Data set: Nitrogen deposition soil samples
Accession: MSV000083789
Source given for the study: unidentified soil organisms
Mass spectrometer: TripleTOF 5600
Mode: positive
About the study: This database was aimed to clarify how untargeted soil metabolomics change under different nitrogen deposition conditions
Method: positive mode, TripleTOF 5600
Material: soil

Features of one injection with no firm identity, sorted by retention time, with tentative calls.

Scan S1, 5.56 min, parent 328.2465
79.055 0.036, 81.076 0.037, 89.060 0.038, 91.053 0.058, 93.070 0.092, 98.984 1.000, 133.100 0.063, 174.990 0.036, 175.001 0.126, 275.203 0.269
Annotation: Likely formula C18H30O4 ([M+NH4]+, ion C18H34NO4+). Some main peaks are unassigned, so the spectrum may be mixed.

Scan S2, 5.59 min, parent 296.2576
57.071 0.587 = C4H9+, 67.055 0.812 = C5H7+, 81.070 0.608 = C6H9+, 93.071 0.750 = C7H9+, 95.087 0.744 = C7H11+, 127.114 0.502, 233.225 0.570, 243.214 0.541, 261.219 1.000, 279.232 0.914 = C18H31O2+ (loss of NH3)
Annotation: The ion is C18H34NO2+. (p = 1.00)

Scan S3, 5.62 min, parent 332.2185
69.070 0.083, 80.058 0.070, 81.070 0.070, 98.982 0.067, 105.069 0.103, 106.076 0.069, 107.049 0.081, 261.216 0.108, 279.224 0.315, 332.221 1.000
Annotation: The ion is C18H31NNaO3+. Another ion of the same compound would help confirm this.

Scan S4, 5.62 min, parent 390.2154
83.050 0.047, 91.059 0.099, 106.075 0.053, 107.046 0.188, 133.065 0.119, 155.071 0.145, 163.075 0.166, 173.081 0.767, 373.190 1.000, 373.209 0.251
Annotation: Ranked ion formulas (unconfirmed): C18H33ClN3O4+, score 0.09. Neutral losses: NH3 to 373.190.

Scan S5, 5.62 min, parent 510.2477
107.050 1.000 = C7H7O+, 121.063 0.345, 133.066 0.868 = C9H9O+, 147.080 0.570 = C10H11O+, 177.090 0.334 = C11H13O2+, 181.087 0.507 = C10H13O3+, 207.099 0.361, 265.116 0.409, 325.138 0.509, 343.156 0.465 = C20H23O5+
Annotation: Tentative composition C29H36NO7+. (p = 0.51)

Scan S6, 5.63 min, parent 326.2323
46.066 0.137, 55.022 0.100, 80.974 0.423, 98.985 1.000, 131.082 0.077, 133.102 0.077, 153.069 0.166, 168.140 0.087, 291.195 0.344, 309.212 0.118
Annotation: Neutral losses: H2O + NH3 to 291.195. By mass alone: 133.102 C10H13+, 46.066 C2H8N+.

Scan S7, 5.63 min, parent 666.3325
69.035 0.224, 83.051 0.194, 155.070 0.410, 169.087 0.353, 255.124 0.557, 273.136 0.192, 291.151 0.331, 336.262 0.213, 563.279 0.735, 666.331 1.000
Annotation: By mass alone: 83.051 C5H7O+.

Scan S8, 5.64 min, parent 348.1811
79.056 0.252 = C6H7+, 95.087 0.213 = C7H11+, 105.071 0.711 = C8H9+, 107.048 0.786 = C7H7O+, 121.065 0.288 = C8H9O+, 133.067 1.000, 155.107 0.484 = C9H15O2+, 163.079 0.944, 181.087 0.293 = C10H13O3+, 277.214 0.218
Annotation: Likely formula C19H22O5 ([M+NH4]+, ion C19H26NO5+). (p = 0.71).
Ranked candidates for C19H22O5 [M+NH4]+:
- OCC(O)COc1ccc(Cc2ccc(OCC3CO3)cc2)cc1 (0.09)
- OCC(O)COc1ccccc1Cc1ccccc1OCC1CO1 (0.06)
- OCC(O)COc1ccccc1Cc1ccc(OCC2CO2)cc1 (0.05)
- none of these (0.80)

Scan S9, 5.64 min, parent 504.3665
123.119 0.089, 161.133 0.101 = C12H17+, 205.161 0.137, 217.126 0.141, 433.306 0.111, 440.314 0.201 = C28H42NO3+ (loss of C2H8O2), 441.331 0.268, 451.313 0.362, 458.332 0.181, 469.329 1.000 = C30H45O4+ (loss of H2O + NH3)
Annotation: Tentative composition C30H50NO5+. (p = 0.58)

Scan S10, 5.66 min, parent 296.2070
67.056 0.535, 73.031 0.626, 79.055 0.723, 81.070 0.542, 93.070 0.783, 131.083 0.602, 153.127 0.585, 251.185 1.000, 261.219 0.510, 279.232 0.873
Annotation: Neutral losses: CH3NO to 251.185. By mass alone: 93.070 C7H9+, 79.055 C6H7+, 67.056 C5H7+.

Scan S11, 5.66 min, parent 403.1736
69.040 0.048, 91.059 0.130, 93.073 0.084, 105.074 0.040, 119.050 1.000 = C8H7O+, 137.058 0.136, 145.068 0.093, 265.110 0.379, 301.144 0.101 = C18H21O4+, 323.156 0.035
Annotation: Likely formula C22H26O7 ([M+H]+, ion C22H27O7+). Likely class: Benzene and substituted derivatives. A better scan would help confirm this. (p = 0.90).
Ranked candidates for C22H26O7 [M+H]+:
- Cc1ccc(C2OC3COC(c4ccc(CO)cc4)OC3C(C(O)CO)O2)cc1 (in silico) (0.05)
- Cc1ccc(C2OCC3OC(c4ccc(CO)cc4)OC(C(O)CO)C3O2)cc1 (in silico) (0.03)
- Cc1ccc(C(=O)OCC(O)C(O)C(O)C2COC(c3ccc(C)cc3)O2)cc1 (in silico) (0.03)
- none of these (0.89)

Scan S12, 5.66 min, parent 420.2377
69.037 0.068, 73.066 0.201 = C4H9O+, 91.055 0.117 = C7H7+, 105.067 0.125, 119.049 1.000 = C8H7O+, 133.062 0.142, 147.084 0.198, 163.083 0.236, 265.108 0.250 = C14H17O5+, 283.118 0.481 = C14H19O6+
Annotation: Tentative composition C23H34NO6+. A better scan would help confirm this. (p = 0.79)

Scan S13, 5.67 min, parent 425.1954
203.076 0.136, 219.074 0.121, 220.077 0.081, 248.083 0.172, 276.070 0.147, 291.100 0.509 = C19H15O3+, 292.106 0.070, 293.083 0.187 = C18H13O4+, 323.128 1.000 = C20H19O4+, 425.196 0.547 = C25H29O6+ (precursor)
Annotation: Likely formula C25H28O6 ([M+H]+, ion C25H29O6+). A better scan would help confirm this. (p = 0.77)

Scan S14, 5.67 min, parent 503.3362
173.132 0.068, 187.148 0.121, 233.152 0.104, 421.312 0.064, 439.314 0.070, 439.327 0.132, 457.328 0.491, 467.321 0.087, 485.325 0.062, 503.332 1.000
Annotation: Neutral losses: H2O to 485.325.

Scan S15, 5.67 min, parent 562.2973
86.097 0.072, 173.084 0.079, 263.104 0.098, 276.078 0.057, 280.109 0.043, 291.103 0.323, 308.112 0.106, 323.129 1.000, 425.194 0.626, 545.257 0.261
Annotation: Tentative composition C30H44NO9+. Some main peaks are unassigned, so the spectrum may be mixed.
